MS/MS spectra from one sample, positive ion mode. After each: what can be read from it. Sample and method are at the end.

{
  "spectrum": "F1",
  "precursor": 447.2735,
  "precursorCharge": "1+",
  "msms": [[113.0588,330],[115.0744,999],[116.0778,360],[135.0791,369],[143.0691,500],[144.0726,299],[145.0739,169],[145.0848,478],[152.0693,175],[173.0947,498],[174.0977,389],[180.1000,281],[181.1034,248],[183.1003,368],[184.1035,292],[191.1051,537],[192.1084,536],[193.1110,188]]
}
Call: Fragments with one fitting formula: 145.0848 C7H13O3+, 143.0691 C7H11O3+, 135.0791 C9H11O+, 115.0744 C6H11O2+, 113.0588 C6H9O2+. Elutes at 4.9 min.

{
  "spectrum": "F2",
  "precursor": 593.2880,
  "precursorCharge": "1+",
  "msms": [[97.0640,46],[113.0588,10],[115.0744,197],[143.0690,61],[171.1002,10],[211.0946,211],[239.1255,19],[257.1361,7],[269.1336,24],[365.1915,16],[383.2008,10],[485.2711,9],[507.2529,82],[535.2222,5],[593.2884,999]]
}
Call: Ion C29H46NaO11+, likely [M+Na]+ of C29H46O11; structure open. This ion alone may not settle the call. Confidence 0.83. Elutes at 5.2 min.

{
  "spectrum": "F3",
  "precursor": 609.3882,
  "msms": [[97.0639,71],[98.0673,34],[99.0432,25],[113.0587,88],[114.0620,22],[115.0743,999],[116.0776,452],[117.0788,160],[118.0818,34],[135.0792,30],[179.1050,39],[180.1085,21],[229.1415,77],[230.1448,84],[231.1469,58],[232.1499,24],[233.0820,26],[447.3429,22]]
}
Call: Fragments with one fitting formula: 115.0743 C6H11O2+, 113.0587 C6H9O2+, 97.0639 C6H9O+. Elutes at 4.7 min.

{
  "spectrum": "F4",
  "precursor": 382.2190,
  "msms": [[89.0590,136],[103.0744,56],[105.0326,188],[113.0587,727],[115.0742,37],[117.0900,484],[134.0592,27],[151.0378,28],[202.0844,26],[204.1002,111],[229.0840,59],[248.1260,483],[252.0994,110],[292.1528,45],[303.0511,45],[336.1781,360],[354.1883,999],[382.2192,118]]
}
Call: Neutral losses: C2H4 to 354.1883, C2H6O to 336.1781. Tentative composition C20H32NO6+. Confidence 0.78. Elutes at 4.7 min.

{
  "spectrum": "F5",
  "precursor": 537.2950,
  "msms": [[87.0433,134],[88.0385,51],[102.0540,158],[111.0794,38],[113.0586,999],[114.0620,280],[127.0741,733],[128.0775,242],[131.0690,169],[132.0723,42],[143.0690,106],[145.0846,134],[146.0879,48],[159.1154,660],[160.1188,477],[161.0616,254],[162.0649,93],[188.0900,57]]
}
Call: Fragments with one fitting formula: 159.1154 C12H15+, 131.0690 C6H11O3+, 127.0741 C7H11O2+, 113.0586 C6H9O2+, 102.0540 C4H8NO2+. Candidate ion formulas, none certain: C28H45N2O6S+ (score 0.21, explains 79%). Elutes at 5.1 min.

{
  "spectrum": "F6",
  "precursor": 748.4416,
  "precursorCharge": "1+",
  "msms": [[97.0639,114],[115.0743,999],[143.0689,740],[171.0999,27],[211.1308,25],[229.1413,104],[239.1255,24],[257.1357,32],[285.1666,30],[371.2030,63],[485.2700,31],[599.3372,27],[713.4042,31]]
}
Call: Fragments with one fitting formula: 143.0689 C7H11O3+, 115.0743 C6H11O2+, 97.0639 C6H9O+. Candidate ion formulas, none certain: C37H66NO14+ (score 0.55, explains 100%). If right, neutral C37H62O14, [M+NH4]+. Elutes at 5.2 min.

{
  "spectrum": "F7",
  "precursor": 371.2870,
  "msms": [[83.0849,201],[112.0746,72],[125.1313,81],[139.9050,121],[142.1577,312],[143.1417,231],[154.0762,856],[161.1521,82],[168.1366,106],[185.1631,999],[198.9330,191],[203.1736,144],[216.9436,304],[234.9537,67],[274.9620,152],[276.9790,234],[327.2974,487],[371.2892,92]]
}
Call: Neutral losses: CO2 to 327.2974. Tentative composition C20H39N2O4+. Confidence 0.66. Elutes at 5.0 min.

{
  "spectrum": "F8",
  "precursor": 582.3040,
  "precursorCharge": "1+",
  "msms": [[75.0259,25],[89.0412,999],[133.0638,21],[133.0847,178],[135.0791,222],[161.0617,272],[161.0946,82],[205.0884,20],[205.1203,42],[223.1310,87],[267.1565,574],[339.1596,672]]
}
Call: Fragments with one fitting formula: 135.0791 C9H11O+, 133.0847 C6H13O3+. Candidate ion formulas, none certain: C30H48NO8S+ (score 0.13, explains 100%). Elutes at 5.2 min.

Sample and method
Organism or sample type: Homo sapiens
Instrument: Q Exactive
Material: tooth powder
Extract: methanol-water (1:1)
Method: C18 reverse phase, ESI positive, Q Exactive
Clinical group: no disease reported
Dataset: phase2 1000 teeth
Tags: Teeth, Stains
